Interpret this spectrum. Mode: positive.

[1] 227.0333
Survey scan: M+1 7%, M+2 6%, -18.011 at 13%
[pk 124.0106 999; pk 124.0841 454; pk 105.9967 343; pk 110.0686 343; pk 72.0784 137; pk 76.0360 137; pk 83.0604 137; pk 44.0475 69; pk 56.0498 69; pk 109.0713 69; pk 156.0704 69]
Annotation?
By mass alone: 83.0604 C4H7N2+, 56.0498 C3H6N+. Formula: undetermined. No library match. Eluted at 6.5 min.

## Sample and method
Species: Homo sapiens
Mass spectrometer: ABI Sciex 6600 TripleTOF
Genotype: wild type
Material: Cultured cells
Strain: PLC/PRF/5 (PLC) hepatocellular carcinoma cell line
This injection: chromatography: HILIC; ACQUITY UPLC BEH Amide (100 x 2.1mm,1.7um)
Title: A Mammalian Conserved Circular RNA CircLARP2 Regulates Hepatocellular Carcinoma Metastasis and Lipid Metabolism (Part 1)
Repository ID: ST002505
